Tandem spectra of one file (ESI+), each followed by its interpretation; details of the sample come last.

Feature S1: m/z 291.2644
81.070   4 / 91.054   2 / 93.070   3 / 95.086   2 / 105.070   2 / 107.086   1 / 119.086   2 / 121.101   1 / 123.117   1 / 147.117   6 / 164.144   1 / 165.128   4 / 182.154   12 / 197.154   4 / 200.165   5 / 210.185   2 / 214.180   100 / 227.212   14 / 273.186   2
Ranked ion formulas (unconfirmed): C15H35N2O3+ (score 0.29, explains 71%). Observed at 467 s.

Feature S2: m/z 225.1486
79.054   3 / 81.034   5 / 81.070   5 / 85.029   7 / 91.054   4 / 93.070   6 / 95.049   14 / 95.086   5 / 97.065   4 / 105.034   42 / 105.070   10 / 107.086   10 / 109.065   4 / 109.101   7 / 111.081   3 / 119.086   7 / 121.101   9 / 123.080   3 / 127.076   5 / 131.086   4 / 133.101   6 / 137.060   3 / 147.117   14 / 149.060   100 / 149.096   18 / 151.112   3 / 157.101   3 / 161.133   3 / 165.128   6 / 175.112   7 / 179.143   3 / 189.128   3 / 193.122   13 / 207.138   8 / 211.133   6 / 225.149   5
Likely formula C13H20O3 ([M+H]+, ion C13H21O3+). (p = 0.98). Observed at 463 s.
Peak formulas, by exact mass: m/z 225.149 precursor; m/z 211.133 C12H19O3+; m/z 207.138 C13H19O2+; m/z 193.122 C12H17O2+; m/z 175.112 C12H15O+; m/z 165.128 C11H17O+; m/z 149.096 C10H13O+; m/z 147.117 C11H15+; m/z 133.101 C10H13+; m/z 131.086 C10H11+; m/z 127.076 C7H11O2+; m/z 121.101 C9H13+; m/z 119.086 C9H11+; m/z 109.101 C8H13+; m/z 109.065 C7H9O+; m/z 107.086 C8H11+; m/z 105.070 C8H9+; m/z 105.034 C7H5O+; m/z 95.086 C7H11+; m/z 95.049 C6H7O+; m/z 93.070 C7H9+; m/z 91.054 C7H7+; m/z 85.029 C4H5O2+; m/z 81.070 C6H9+; m/z 81.034 C5H5O+

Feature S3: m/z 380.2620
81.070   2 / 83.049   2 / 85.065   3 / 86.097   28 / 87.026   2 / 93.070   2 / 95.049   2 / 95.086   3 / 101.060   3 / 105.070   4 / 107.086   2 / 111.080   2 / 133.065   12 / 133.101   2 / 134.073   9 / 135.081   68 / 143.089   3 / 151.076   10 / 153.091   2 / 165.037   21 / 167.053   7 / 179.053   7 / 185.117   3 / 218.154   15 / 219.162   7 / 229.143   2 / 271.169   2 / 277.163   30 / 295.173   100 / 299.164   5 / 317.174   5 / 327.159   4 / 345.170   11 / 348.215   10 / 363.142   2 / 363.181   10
Small ions: 151.076 C9H11O2+, 135.081 C9H11O+, 86.097 C5H12N+. Commonly read as 86.097 (leucine or isoleucine immonium), though other structures fit. Ranked ion formulas (unconfirmed): C22H38NO2S+ (score 0.18, explains 76%). Observed at 466 s.

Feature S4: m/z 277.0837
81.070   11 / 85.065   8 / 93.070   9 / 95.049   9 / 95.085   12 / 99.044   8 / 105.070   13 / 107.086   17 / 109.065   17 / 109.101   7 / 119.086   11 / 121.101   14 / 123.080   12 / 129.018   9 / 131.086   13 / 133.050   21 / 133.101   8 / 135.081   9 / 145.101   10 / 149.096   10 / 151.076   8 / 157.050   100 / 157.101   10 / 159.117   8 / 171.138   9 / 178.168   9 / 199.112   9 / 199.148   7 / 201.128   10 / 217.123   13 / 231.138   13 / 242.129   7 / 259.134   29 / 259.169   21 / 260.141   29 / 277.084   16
Small ions: 157.101 C12H13+, 157.050 C7H9O4+, 151.076 C9H11O2+, 149.096 C10H13O+, 135.081 C9H11O+, 133.101 C10H13+, 133.050 C5H9O4+, 131.086 C10H11+, 129.018 C5H5O4+, 123.080 C8H11O+, 121.101 C9H13+, 119.086 C9H11+, 109.101 C8H13+, 109.065 C7H9O+, 107.086 C8H11+, 105.070 C8H9+, 99.044 C5H7O2+, 95.085 C7H11+, 95.049 C6H7O+, 93.070 C7H9+, 85.065 C5H9O+, 81.070 C6H9+. Ranked ion formulas (unconfirmed): C11H18O6P+ (score 0.29, explains 65%). Observed at 462 s.

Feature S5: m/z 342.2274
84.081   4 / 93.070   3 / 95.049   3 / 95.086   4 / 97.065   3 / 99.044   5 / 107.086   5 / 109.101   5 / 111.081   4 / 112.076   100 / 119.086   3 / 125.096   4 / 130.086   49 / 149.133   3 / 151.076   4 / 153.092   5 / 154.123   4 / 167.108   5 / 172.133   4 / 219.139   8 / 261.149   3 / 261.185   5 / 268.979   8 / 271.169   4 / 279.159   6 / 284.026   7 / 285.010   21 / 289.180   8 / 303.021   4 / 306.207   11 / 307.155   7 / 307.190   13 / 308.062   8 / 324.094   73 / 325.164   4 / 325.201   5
Best ion formula, uncertain: C18H32NO5+. (p = 0.84). Observed at 462 s.
Peak formulas, by exact mass: m/z 325.201 C18H29O5+; m/z 307.190 C18H27O4+; m/z 306.207 C18H28NO3+; m/z 289.180 C18H25O3+; m/z 279.159 C16H23O4+; m/z 271.169 C18H23O2+; m/z 261.185 C17H25O2+; m/z 172.133 C9H18NO2+; m/z 167.108 C10H15O2+; m/z 153.092 C9H13O2+; m/z 125.096 C8H13O+; m/z 109.101 C8H13+; m/z 107.086 C8H11+; m/z 99.044 C5H7O2+

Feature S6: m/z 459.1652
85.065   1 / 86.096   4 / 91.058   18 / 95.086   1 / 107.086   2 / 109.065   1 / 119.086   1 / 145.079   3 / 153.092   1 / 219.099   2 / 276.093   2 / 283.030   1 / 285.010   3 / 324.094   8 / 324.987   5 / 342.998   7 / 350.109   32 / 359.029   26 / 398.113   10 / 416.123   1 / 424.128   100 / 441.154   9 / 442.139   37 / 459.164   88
Mass differences fit NH3 to 442.139, H2O + NH3 to 424.128. Ranked ion formulas (unconfirmed): C26H24FN4OS+ (score 0.76, explains 78%). If right, neutral C26H23FN4OS, [M+H]+. Under C26H24FN4OS+: peaks explained: 442.139 C26H21FN3OS+, 441.154 C26H22FN4S+, 424.128 C26H19FN3S+, 398.113 C24H17FN3S+, 350.109 C23H13FN3+, 324.094 C21H11FN3+, 91.058 C4H11S+. Observed at 467 s.

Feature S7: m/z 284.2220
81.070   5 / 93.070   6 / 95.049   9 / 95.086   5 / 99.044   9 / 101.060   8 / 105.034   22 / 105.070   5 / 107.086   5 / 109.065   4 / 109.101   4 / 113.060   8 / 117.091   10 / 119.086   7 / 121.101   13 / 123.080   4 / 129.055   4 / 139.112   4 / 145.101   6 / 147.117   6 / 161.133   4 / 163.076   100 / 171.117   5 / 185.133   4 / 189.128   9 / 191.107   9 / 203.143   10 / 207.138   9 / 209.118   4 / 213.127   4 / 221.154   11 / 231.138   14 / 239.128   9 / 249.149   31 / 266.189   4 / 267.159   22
Likely formula C16H26O3 ([M+NH4]+, ion C16H30NO3+). Much of the strong signal is not assigned to this ion. Observed at 463 s.

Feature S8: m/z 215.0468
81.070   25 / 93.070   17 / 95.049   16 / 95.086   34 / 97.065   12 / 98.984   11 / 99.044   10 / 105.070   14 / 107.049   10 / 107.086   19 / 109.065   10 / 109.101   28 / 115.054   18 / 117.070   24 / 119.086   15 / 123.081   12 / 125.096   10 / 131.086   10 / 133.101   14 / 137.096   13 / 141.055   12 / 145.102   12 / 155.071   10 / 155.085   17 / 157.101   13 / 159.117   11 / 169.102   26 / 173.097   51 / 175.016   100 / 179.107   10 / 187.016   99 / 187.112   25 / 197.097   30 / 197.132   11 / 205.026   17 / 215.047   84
Likely formula C9H11O4P ([M+H]+, ion C9H12O4P+). (p = 0.82). Observed at 463 s.
Peak formulas, by exact mass: m/z 215.047 precursor; m/z 187.016 C7H8O4P+; m/z 175.016 C6H8O4P+; m/z 123.081 C8H11O+; m/z 119.086 C9H11+; m/z 117.070 C9H9+; m/z 115.054 C9H7+; m/z 109.065 C7H9O+; m/z 107.086 C8H11+; m/z 107.049 C7H7O+; m/z 105.070 C8H9+; m/z 98.984 H4O4P+; m/z 97.065 C6H9O+; m/z 95.086 C7H11+; m/z 95.049 C6H7O+; m/z 93.070 C7H9+; m/z 81.070 C6H9+

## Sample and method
Source given for the study: environmental samples
MS platform: Q Exactive
Study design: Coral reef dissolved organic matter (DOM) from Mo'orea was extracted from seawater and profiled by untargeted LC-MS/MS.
Setting: coral reef, Mo'orea
Method: Q Exactive LC-MS/MS, PPL extract
Material: seawater DOM (PPL extract)
Dataset: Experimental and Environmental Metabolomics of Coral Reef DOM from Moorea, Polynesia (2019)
